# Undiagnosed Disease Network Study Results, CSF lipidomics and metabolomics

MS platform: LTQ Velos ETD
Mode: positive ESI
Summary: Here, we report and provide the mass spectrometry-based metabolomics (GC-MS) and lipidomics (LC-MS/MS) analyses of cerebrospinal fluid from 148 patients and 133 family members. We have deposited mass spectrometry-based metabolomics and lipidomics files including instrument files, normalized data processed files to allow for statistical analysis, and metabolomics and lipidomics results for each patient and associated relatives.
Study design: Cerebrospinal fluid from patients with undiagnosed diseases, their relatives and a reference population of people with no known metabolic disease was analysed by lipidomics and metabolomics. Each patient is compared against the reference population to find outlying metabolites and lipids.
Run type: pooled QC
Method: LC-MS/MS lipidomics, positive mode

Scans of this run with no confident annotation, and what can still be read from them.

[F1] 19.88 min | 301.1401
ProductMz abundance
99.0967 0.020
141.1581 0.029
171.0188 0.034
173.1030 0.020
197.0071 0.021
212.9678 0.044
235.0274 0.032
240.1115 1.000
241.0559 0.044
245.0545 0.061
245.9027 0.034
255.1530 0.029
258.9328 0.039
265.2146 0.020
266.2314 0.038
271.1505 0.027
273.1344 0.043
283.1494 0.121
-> C16H22NaO4+; most likely C16H22O4 as [M+Na]+. No structure assigned. Another ion of the same compound would help confirm this.
Assigned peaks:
  240.1115 C14H17NaO2+•

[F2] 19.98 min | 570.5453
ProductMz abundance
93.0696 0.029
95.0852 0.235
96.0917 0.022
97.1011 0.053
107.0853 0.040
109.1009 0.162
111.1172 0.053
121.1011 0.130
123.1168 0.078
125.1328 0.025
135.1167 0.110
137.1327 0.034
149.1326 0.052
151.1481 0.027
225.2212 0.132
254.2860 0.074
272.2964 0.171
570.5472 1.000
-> By mass alone: 151.1481 C11H19+, 149.1326 C11H17+, 137.1327 C10H17+, 135.1167 C10H15+, 125.1328 C9H17+, 123.1168 C9H15+, 121.1011 C9H13+, 111.1172 C8H15+, 109.1009 C8H13+, 107.0853 C8H11+, 97.1011 C7H13+, 95.0852 C7H11+, 93.0696 C7H9+.

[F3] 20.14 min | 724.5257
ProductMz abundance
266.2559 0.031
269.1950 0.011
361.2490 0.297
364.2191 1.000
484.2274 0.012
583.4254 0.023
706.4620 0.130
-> Ion formula C41H75NO7P+; adduct and structure open. A better scan would help confirm this.
Assigned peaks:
  361.2490 C19H38O4P+

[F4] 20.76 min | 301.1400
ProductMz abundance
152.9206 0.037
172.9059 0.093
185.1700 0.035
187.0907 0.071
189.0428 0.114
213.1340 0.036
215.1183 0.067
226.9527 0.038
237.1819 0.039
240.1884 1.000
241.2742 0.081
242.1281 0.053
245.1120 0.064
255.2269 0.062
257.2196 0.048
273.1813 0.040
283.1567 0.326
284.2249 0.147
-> Ion formula C16H22NaO4+; adduct and structure open. Another ion of the same compound would help confirm this.

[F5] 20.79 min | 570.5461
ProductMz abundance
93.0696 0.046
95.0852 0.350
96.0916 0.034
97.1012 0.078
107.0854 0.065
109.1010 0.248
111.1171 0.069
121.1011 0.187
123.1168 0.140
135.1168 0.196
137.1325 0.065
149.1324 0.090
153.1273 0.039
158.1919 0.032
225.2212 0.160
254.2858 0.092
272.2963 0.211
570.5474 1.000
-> By mass alone: 153.1273 C10H17O+, 149.1324 C11H17+, 137.1325 C10H17+, 135.1168 C10H15+, 123.1168 C9H15+, 121.1011 C9H13+, 111.1171 C8H15+, 109.1010 C8H13+, 107.0854 C8H11+, 97.1012 C7H13+, 95.0852 C7H11+, 93.0696 C7H9+.

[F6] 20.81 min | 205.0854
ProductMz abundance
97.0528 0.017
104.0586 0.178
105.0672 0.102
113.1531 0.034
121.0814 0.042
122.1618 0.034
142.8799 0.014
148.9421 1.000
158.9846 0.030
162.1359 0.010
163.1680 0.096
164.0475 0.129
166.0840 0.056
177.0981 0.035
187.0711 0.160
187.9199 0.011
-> Best ion formula, uncertain: C12H13O3+. A better scan would help confirm this. Much of the strong signal is not assigned to this ion.

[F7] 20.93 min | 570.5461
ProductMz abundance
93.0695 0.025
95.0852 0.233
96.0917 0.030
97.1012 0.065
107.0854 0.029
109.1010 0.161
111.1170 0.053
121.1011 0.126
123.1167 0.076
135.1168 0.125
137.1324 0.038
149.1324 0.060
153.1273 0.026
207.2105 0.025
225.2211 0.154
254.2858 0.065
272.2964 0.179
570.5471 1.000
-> By mass alone: 153.1273 C10H17O+, 149.1324 C11H17+, 137.1324 C10H17+, 135.1168 C10H15+, 123.1167 C9H15+, 121.1011 C9H13+, 111.1170 C8H15+, 109.1010 C8H13+, 107.0854 C8H11+, 97.1012 C7H13+, 95.0852 C7H11+, 93.0695 C7H9+.

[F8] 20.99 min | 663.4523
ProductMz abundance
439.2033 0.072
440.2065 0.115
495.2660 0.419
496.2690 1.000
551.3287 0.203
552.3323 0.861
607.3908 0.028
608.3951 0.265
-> [M+H]+ of C42H63O4P, probably Tris(2,4-di-tert-butylphenyl)phosphate, CC(C)(C)c1ccc(OP(=O)(Oc2ccc(C(C)(C)C)cc2C(C)(C)C)Oc2ccc(C(C)(C)C)cc2C(C)(C)C)c(C(C)(C)C)c1.

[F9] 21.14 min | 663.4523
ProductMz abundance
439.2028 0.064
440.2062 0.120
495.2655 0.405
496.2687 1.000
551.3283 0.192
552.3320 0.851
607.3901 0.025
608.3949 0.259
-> [M+H]+ of C42H63O4P, probably Tris(2,4-di-tert-butylphenyl)phosphate, CC(C)(C)c1ccc(OP(=O)(Oc2ccc(C(C)(C)C)cc2C(C)(C)C)Oc2ccc(C(C)(C)C)cc2C(C)(C)C)c(C(C)(C)C)c1.

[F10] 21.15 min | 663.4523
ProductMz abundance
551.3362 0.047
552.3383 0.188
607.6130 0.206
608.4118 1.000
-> [M+H]+ of C42H63O4P, probably Tris(2,4-di-tert-butylphenyl)phosphate, CC(C)(C)c1ccc(OP(=O)(Oc2ccc(C(C)(C)C)cc2C(C)(C)C)Oc2ccc(C(C)(C)C)cc2C(C)(C)C)c(C(C)(C)C)c1. A better scan would help confirm this.
Candidates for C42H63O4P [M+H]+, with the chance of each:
  Tris(2,4-di-tert-butylphenyl)phosphate, CC(C)(C)c1ccc(OP(=O)(Oc2ccc(C(C)(C)C)cc2C(C)(C)C)Oc2ccc(C(C)(C)C)cc2C(C)(C)C)c(C(C)(C)C)c1 78%
  not listed 22%

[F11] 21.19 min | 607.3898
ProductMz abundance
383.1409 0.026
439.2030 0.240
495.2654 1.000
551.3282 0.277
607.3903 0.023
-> C38H56O4P+; most likely C38H55O4P as [M+H]+. No structure assigned. Likely class: Organic phosphoric acids and derivatives.
Assigned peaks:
  439.2030 C26H32O4P+
  495.2654 C30H40O4P+
  551.3282 C34H48O4P+ (C4H8 lost)
  607.3903 precursor
Candidates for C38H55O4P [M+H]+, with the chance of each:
  CC(C)(C)c1ccc(OP(=O)(Oc2ccc(C(C)(C)C)cc2C(C)(C)C)Oc2ccc(C(C)(C)C)cc2C(C)(C)C)cc1 (in silico) 16%
  (2-tert-butylphenyl) bis(2,4-ditert-butylphenyl) phosphate, CC(C)(C)c1ccc(OP(=O)(Oc2ccccc2C(C)(C)C)Oc2ccc(C(C)(C)C)cc2C(C)(C)C)c(C(C)(C)C)c1 4%
  not listed 80%

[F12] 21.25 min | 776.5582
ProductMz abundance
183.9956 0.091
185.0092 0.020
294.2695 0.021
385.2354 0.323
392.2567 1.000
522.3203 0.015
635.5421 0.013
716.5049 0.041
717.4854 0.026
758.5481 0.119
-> Ion formula C45H79NO7P+; adduct and structure open. A better scan would help confirm this.
Assigned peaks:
  385.2354 C17H38O7P+
  758.5481 C45H77NO6P+ (H2O lost)

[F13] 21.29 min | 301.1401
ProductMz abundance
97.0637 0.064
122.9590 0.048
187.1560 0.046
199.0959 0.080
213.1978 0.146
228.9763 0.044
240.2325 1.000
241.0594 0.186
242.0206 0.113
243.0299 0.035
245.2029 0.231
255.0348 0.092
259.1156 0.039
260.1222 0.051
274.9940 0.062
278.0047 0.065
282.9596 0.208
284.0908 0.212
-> Best ion formula, uncertain: C16H22NaO4+. A better scan would help confirm this.

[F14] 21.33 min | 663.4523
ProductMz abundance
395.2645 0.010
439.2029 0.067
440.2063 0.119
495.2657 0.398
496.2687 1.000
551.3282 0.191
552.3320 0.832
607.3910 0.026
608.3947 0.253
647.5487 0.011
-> [M+H]+ of C42H63O4P, probably Tris(2,4-di-tert-butylphenyl)phosphate, CC(C)(C)c1ccc(OP(=O)(Oc2ccc(C(C)(C)C)cc2C(C)(C)C)Oc2ccc(C(C)(C)C)cc2C(C)(C)C)c(C(C)(C)C)c1.

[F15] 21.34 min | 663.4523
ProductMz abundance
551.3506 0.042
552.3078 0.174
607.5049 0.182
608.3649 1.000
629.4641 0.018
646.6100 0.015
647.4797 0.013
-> Ion formula C42H64O4P+; adduct and structure open. A better scan would help confirm this. Much of the strong signal is not assigned to this ion.

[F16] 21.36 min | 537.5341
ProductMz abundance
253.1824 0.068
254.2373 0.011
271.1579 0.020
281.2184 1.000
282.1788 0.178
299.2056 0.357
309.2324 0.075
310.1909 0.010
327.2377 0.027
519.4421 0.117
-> Ion formula C34H69N2O2+; adduct and structure open. A better scan would help confirm this. Much of the strong signal is not assigned to this ion.

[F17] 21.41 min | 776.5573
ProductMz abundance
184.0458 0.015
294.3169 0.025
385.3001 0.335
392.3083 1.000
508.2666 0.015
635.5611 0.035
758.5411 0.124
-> Ion formula C45H79NO7P+; adduct and structure open. A better scan would help confirm this.

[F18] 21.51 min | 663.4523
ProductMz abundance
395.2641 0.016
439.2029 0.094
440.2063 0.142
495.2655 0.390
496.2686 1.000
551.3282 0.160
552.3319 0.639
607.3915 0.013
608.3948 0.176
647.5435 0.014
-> [M+H]+ of C42H63O4P, probably Tris(2,4-di-tert-butylphenyl)phosphate, CC(C)(C)c1ccc(OP(=O)(Oc2ccc(C(C)(C)C)cc2C(C)(C)C)Oc2ccc(C(C)(C)C)cc2C(C)(C)C)c(C(C)(C)C)c1.

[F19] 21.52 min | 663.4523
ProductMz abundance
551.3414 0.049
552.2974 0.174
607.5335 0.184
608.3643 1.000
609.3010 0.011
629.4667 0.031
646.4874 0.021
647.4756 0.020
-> Ion formula C42H64O4P+; adduct and structure open. A better scan would help confirm this. Much of the strong signal is not assigned to this ion.

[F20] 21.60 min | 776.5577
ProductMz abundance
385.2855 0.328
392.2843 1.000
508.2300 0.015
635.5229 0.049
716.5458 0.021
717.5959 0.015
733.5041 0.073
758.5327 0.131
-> Tentatively the lipid PE 40:5 (C45H80NO8P, [M+H-H2O]+). A better scan would help confirm this.
Assigned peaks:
  385.2855 C22H42O3P+

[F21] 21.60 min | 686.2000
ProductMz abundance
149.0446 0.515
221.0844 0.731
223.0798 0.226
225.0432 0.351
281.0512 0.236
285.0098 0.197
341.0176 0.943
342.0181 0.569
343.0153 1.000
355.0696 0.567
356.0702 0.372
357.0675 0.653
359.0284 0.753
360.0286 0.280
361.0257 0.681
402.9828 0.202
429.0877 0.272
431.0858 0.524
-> By mass alone: 149.0446 C5H9O5+.

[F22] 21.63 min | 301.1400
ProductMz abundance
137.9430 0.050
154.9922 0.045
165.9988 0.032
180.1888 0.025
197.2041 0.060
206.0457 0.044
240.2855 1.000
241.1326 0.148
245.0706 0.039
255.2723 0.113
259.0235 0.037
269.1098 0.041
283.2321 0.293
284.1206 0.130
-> Ion formula C16H22NaO4+; adduct and structure open. Another ion of the same compound would help confirm this.

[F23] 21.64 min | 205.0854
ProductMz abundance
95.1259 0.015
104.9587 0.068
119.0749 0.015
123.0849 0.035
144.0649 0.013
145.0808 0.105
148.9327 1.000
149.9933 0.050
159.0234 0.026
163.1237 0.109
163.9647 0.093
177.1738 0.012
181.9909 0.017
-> Best ion formula, uncertain: C12H13O3+. A better scan would help confirm this. Much of the strong signal is not assigned to this ion.

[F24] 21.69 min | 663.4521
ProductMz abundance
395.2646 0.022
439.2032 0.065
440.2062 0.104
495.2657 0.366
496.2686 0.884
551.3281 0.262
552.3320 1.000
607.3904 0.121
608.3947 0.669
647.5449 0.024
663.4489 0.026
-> [M+H]+ of C42H63O4P, probably Tris(2,4-di-tert-butylphenyl)phosphate, CC(C)(C)c1ccc(OP(=O)(Oc2ccc(C(C)(C)C)cc2C(C)(C)C)Oc2ccc(C(C)(C)C)cc2C(C)(C)C)c(C(C)(C)C)c1.

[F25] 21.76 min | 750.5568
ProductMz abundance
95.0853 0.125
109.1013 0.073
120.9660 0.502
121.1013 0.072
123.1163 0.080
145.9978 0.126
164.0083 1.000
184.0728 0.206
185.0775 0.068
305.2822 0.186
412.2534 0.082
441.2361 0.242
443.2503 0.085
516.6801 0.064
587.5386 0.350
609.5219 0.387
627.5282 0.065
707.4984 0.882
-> By mass alone: 123.1163 C9H15+, 121.1013 C9H13+, 109.1013 C8H13+, 95.0853 C7H11+.
